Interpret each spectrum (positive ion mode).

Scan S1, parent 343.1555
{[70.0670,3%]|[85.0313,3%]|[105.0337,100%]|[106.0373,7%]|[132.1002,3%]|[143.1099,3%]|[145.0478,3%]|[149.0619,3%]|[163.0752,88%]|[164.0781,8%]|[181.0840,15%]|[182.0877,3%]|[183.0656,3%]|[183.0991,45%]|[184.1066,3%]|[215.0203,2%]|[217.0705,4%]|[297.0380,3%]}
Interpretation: Tentatively Di(propylene glycol) dibenzoate, CC(COCC(C)OC(=O)c1ccccc1)OC(=O)c1ccccc1 (C20H22O5, [M+H]+). Likely class: Benzene and substituted derivatives. Observed at 1.1 min.
Peaks:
  105.0337 = C7H5O+
  163.0752 = C10H11O2+
Chance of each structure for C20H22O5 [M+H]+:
  Di(propylene glycol) dibenzoate, CC(COCC(C)OC(=O)c1ccccc1)OC(=O)c1ccccc1 0.58
  2-(2-benzoyloxypropoxy)propyl benzoate, CC(COC(=O)c1ccccc1)OCC(C)OC(=O)c1ccccc1 0.20
  3-(3-benzoyloxypropoxy)propyl benzoate, O=C(OCCCOCCCOC(=O)c1ccccc1)c1ccccc1 0.06
  2-(1-benzoyloxypropan-2-yloxy)propyl benzoate, CC(COC(=O)c1ccccc1)OC(C)COC(=O)c1ccccc1 0.06
  none of these 0.10

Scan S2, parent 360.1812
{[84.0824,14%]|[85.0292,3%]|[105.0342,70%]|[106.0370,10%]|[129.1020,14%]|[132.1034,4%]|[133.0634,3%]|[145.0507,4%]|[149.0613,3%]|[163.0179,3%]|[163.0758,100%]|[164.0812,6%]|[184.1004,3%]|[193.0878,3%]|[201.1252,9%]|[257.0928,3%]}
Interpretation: Tentatively Di(propylene glycol) dibenzoate, CC(COCC(C)OC(=O)c1ccccc1)OC(=O)c1ccccc1 (C20H22O5, [M+NH4]+). Likely class: Benzene and substituted derivatives. Observed at 1.2 min.
Peaks:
  105.0342 = C7H5O+
  145.0507 = C6H9O4+
  163.0758 = C10H11O2+
Chance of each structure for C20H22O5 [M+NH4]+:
  Di(propylene glycol) dibenzoate, CC(COCC(C)OC(=O)c1ccccc1)OC(=O)c1ccccc1 0.61
  2-(2-benzoyloxypropoxy)propyl benzoate, CC(COC(=O)c1ccccc1)OCC(C)OC(=O)c1ccccc1 0.14
  2-(1-benzoyloxypropan-2-yloxy)propyl benzoate, CC(COC(=O)c1ccccc1)OC(C)COC(=O)c1ccccc1 0.06
  3-(3-benzoyloxypropoxy)propyl benzoate, O=C(OCCCOCCCOC(=O)c1ccccc1)c1ccccc1 0.04
  none of these 0.15

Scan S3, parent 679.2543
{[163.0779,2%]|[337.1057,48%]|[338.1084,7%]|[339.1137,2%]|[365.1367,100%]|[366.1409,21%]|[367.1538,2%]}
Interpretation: Tentative formulas, best first: C40H39O10+ (score 0.15, explains 95%). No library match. Observed at 1.2 min.

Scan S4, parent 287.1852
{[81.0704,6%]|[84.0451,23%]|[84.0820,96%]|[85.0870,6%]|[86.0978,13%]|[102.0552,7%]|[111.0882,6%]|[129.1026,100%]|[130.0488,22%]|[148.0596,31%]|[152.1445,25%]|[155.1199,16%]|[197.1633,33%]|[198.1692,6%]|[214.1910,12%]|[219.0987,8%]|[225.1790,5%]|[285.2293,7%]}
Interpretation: Fragments with one fitting formula: 155.1199 C8H15N2O+, 152.1445 C10H18N+, 86.0978 C5H12N+, 84.0820 C5H10N+, 84.0451 C4H6NO+. No formula scored well. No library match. Observed at 1.3 min.

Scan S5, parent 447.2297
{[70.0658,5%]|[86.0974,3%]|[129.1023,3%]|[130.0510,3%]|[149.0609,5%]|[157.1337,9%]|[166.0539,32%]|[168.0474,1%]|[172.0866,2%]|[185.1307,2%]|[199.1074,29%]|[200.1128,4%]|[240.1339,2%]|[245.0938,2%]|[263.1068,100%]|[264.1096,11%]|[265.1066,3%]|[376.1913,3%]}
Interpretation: Reads as magnesium adduct ion (MgC15H36N4O8Na+). Observed at 1.3 min.

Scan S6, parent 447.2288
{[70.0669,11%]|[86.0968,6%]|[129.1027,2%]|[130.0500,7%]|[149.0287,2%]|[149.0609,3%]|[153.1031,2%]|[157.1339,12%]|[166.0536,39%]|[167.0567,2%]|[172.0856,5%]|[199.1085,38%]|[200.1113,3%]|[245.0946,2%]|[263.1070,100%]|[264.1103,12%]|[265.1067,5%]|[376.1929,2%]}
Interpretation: Reads as magnesium adduct ion (MgC15H36N4O8Na+). Observed at 1.4 min.

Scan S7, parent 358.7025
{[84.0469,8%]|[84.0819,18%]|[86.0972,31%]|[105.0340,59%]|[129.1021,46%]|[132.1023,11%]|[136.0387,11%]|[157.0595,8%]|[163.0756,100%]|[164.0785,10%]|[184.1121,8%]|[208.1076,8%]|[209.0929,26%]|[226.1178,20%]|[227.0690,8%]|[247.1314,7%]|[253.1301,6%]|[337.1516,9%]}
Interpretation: Fragments with one fitting formula: 86.0972 C5H12N+, 84.0819 C5H10N+. No formula scored well. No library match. Observed at 1.4 min.

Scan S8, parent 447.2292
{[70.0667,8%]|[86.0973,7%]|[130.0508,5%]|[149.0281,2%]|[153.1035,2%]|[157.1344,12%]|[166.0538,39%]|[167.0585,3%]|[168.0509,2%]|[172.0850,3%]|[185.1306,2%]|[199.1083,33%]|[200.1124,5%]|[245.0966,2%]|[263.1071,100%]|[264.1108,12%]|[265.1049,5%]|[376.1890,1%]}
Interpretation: Reads as magnesium adduct ion (MgC15H36N4O8Na+). Observed at 1.4 min.

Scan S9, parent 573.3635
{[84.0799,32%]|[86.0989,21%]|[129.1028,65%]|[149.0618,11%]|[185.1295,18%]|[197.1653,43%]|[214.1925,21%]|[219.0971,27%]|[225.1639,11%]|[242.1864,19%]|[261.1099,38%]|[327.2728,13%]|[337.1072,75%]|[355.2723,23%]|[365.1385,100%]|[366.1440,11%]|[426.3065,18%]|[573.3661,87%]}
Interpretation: Fragments with one fitting formula: 84.0799 C5H10N+. No formula scored well. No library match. Observed at 1.5 min.

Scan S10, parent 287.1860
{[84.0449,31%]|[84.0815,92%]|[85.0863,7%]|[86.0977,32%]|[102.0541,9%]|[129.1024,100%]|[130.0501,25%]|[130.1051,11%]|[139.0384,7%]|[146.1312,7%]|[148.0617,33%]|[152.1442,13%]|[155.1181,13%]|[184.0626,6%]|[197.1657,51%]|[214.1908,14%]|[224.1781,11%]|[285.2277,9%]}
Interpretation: Fragments with one fitting formula: 86.0977 C5H12N+, 84.0815 C5H10N+. Tentative formulas, best first: C16H23N4O+ (score 0.21, explains 69%). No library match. Observed at 1.5 min.

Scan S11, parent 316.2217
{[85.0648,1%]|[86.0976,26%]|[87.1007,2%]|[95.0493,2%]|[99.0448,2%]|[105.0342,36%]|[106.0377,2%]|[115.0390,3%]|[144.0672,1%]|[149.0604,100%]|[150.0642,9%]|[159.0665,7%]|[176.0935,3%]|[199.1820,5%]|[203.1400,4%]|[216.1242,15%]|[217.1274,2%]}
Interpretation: Fragments with one fitting formula: 86.0976 C5H12N+. Tentative formulas, best first: C15H30N3O4+ (score 0.46, explains 94%). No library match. Observed at 1.6 min.

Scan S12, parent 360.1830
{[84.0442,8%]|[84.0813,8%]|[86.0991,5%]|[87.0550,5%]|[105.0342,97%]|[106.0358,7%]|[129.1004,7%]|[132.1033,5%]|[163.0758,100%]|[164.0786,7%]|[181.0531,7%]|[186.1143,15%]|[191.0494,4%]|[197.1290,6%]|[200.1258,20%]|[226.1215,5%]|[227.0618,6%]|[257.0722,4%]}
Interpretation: Tentatively Di(propylene glycol) dibenzoate, CC(COCC(C)OC(=O)c1ccccc1)OC(=O)c1ccccc1 (C20H22O5, [M+NH4]+). Likely class: Benzene and substituted derivatives. Observed at 1.6 min.
Peaks:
  105.0342 = C7H5O+
  163.0758 = C10H11O2+
  186.1143 = C9H16NO3+
  226.1215 = C15H16NO+
Chance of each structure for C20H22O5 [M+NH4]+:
  Di(propylene glycol) dibenzoate, CC(COCC(C)OC(=O)c1ccccc1)OC(=O)c1ccccc1 0.59
  2-(2-benzoyloxypropoxy)propyl benzoate, CC(COC(=O)c1ccccc1)OCC(C)OC(=O)c1ccccc1 0.14
  2-(1-benzoyloxypropan-2-yloxy)propyl benzoate, CC(COC(=O)c1ccccc1)OC(C)COC(=O)c1ccccc1 0.06
  3-(3-benzoyloxypropoxy)propyl benzoate, O=C(OCCCOCCCOC(=O)c1ccccc1)c1ccccc1 0.04
  none of these 0.17

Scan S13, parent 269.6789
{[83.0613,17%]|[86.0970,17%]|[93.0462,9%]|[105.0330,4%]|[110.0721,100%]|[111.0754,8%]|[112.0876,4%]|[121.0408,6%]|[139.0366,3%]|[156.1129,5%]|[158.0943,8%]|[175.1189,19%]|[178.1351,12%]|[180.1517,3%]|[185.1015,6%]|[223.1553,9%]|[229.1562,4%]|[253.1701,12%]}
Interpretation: No formula scored well. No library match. Observed at 1.7 min.

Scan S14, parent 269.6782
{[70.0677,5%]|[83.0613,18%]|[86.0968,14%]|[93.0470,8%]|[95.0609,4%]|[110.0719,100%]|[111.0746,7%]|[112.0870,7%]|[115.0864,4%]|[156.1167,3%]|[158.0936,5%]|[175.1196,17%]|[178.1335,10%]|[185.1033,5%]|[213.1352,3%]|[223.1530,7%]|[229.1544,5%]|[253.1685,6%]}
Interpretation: No formula scored well. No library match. Observed at 1.7 min.

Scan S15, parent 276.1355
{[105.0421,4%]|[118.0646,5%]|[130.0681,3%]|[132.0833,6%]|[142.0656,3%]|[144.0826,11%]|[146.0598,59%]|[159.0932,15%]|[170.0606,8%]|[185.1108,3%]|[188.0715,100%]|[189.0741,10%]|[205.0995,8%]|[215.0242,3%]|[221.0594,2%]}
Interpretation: Likely Alanyl-tryptophan, CC(N)C(=O)NC(Cc1c[nH]c2ccccc12)C(=O)O or a close isomer (C14H17N3O3, [M+H]+). Likely class: Carboxylic acids and derivatives. Observed at 1.7 min.
Peaks:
  118.0646 = C8H8N+
  144.0826 = C10H10N+
  146.0598 = C9H8NO+
  159.0932 = C10H11N2+
  170.0606 = C11H8NO+
  188.0715 = C11H10NO2+
  205.0995 = C11H13N2O2+
Chance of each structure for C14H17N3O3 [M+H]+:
  Alanyl-tryptophan, CC(N)C(=O)NC(Cc1c[nH]c2ccccc12)C(=O)O 0.71
  none of these 0.29

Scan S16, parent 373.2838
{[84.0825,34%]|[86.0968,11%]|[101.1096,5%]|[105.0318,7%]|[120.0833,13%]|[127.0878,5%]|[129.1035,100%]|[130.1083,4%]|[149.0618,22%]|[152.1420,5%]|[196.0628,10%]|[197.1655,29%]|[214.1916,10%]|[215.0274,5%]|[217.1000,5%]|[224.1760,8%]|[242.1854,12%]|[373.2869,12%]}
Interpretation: Tentatively Leu-Lys-Leu, CC(C)CC(N)C(=O)NC(CCCCN)C(=O)NC(CC(C)C)C(=O)O or a related isomer (C18H36N4O4, [M+H]+). Likely class: Polypeptides. Observed at 1.7 min.
Peaks:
  84.0825 = C5H10N+
  86.0968 = C5H12N+
  127.0878 = C6H11N2O+
  129.1035 = C6H13N2O+
  149.0618 = C9H9O2+
  152.1420 = C10H18N+
  196.0628 = C9H10NO4+
  197.1655 = C11H21N2O+
  214.1916 = C11H24N3O+
  224.1760 = C12H22N3O+
  242.1854 = C12H24N3O2+

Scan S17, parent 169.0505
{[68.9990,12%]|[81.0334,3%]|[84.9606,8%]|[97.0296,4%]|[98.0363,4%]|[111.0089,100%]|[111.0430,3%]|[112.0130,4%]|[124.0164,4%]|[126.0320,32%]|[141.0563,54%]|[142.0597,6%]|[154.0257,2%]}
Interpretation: Tentatively 2,6-Dimethoxyquinone, COC1=CC(=O)C=C(OC)C1=O (C8H8O4, [M+H]+). Likely class: Organooxygen compounds. Observed at 1.8 min.
Peaks:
  68.9990 = C3HO2+
  111.0089 = C5H3O3+
  141.0563 = C7H9O3+
Chance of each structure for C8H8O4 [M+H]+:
  2,6-Dimethoxyquinone, COC1=CC(=O)C=C(OC)C1=O 0.60
  2,5-Dimethoxy-1,4-benzoquinone, COC1=CC(=O)C(OC)=CC1=O 0.14
  4,5-dimethoxycyclohexa-3,5-diene-1,2-dione, COC1=CC(=O)C(=O)C=C1OC 0.05
  3,5-dimethoxycyclohexa-3,5-diene-1,2-dione, COC1=CC(=O)C(=O)C(OC)=C1 0.04
  none of these 0.17

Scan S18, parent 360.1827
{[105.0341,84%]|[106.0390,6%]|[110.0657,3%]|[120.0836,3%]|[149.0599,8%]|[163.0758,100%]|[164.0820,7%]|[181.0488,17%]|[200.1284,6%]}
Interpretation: Tentatively Di(propylene glycol) dibenzoate, CC(COCC(C)OC(=O)c1ccccc1)OC(=O)c1ccccc1 (C20H22O5, [M+NH4]+). Likely class: Benzene and substituted derivatives. Observed at 1.9 min.
Peaks:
  105.0341 = C7H5O+
  149.0599 = C9H9O2+
  163.0758 = C10H11O2+
  181.0488 = C9H9O4+
  200.1284 = C10H18NO3+
Chance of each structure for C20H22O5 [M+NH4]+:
  Di(propylene glycol) dibenzoate, CC(COCC(C)OC(=O)c1ccccc1)OC(=O)c1ccccc1 0.62
  2-(2-benzoyloxypropoxy)propyl benzoate, CC(COC(=O)c1ccccc1)OCC(C)OC(=O)c1ccccc1 0.14
  2-(1-benzoyloxypropan-2-yloxy)propyl benzoate, CC(COC(=O)c1ccccc1)OC(C)COC(=O)c1ccccc1 0.06
  3-(3-benzoyloxypropoxy)propyl benzoate, O=C(OCCCOCCCOC(=O)c1ccccc1)c1ccccc1 0.04
  none of these 0.14

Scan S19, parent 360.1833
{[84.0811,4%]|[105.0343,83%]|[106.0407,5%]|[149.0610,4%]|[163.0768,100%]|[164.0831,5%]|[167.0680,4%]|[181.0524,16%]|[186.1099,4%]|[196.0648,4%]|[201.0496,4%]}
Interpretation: Tentatively Di(propylene glycol) dibenzoate, CC(COCC(C)OC(=O)c1ccccc1)OC(=O)c1ccccc1 (C20H22O5, [M+NH4]+). Likely class: Benzene and substituted derivatives. Observed at 1.9 min.
Peaks:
  105.0343 = C7H5O+
  163.0768 = C10H11O2+
Chance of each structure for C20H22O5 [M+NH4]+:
  Di(propylene glycol) dibenzoate, CC(COCC(C)OC(=O)c1ccccc1)OC(=O)c1ccccc1 0.62
  2-(2-benzoyloxypropoxy)propyl benzoate, CC(COC(=O)c1ccccc1)OCC(C)OC(=O)c1ccccc1 0.14
  2-(1-benzoyloxypropan-2-yloxy)propyl benzoate, CC(COC(=O)c1ccccc1)OC(C)COC(=O)c1ccccc1 0.06
  3-(3-benzoyloxypropoxy)propyl benzoate, O=C(OCCCOCCCOC(=O)c1ccccc1)c1ccccc1 0.04
  none of these 0.14

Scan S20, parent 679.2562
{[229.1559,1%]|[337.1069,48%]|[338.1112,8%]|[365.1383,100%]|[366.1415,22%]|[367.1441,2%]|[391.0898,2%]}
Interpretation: Tentative formulas, best first: C31H44NaO15+ (score 0.11, explains 100%); C28H43N2O17+ (score 0.10, explains 100%). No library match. Observed at 1.9 min.

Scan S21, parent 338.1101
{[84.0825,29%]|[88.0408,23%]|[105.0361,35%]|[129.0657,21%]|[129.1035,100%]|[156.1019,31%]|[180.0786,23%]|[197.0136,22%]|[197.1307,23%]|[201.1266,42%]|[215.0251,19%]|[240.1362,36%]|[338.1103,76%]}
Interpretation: Neutral losses: H3PO4 to 240.1362. Fragments with one fitting formula: 88.0408 C3H6NO2+, 84.0825 C5H10N+. No formula scored well. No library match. Observed at 2.0 min.

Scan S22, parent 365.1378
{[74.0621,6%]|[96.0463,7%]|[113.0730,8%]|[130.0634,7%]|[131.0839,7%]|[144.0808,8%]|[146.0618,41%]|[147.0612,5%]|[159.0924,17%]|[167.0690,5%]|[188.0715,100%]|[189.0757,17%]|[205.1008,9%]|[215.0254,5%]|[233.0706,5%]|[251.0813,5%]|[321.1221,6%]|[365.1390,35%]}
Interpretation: Tentative composition C20H22NaO5+. This scan alone may not settle the call. Much of the strong signal is not assigned to this ion. Observed at 2.0 min.

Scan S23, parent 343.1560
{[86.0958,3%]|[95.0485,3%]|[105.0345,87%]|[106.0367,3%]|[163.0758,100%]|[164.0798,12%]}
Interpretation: Tentatively Di(propylene glycol) dibenzoate, CC(COCC(C)OC(=O)c1ccccc1)OC(=O)c1ccccc1 (C20H22O5, [M+H]+). Likely class: Benzene and substituted derivatives. Observed at 2.1 min.
Peaks:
  105.0345 = C7H5O+
  163.0758 = C10H11O2+
Chance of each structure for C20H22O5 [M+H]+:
  Di(propylene glycol) dibenzoate, CC(COCC(C)OC(=O)c1ccccc1)OC(=O)c1ccccc1 0.61
  2-(2-benzoyloxypropoxy)propyl benzoate, CC(COC(=O)c1ccccc1)OCC(C)OC(=O)c1ccccc1 0.11
  3-(3-benzoyloxypropoxy)propyl benzoate, O=C(OCCCOCCCOC(=O)c1ccccc1)c1ccccc1 0.10
  2-(1-benzoyloxypropan-2-yloxy)propyl benzoate, CC(COC(=O)c1ccccc1)OC(C)COC(=O)c1ccccc1 0.09
  none of these 0.09

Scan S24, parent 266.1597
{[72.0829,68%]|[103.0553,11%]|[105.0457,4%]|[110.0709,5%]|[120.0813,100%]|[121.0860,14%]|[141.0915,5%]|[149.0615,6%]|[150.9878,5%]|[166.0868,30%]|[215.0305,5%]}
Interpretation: Tentative composition C14H21N2O3+. What was isolated is the M+1 isotope of that ion. Observed at 2.1 min.

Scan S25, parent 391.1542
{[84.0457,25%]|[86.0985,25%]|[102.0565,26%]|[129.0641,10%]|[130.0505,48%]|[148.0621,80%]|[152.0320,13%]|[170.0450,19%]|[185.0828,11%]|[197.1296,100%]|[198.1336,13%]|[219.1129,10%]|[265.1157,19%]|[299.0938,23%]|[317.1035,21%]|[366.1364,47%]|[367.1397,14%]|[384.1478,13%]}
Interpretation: Fragments with one fitting formula: 102.0565 C4H8NO2+, 86.0985 C5H12N+, 84.0457 C4H6NO+. No formula scored well. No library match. Observed at 2.3 min.

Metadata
Species: Homo sapiens
Mass spectrometer: maXis
Study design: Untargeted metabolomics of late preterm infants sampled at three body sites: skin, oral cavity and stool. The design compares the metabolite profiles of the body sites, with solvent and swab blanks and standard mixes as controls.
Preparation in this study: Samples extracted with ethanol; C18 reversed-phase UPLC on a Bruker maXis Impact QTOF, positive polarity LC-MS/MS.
Material: oral cavity swab
Method: C18 RP-UPLC maXis Impact positive mode
Clinical group: healthy late preterm infant
Accession: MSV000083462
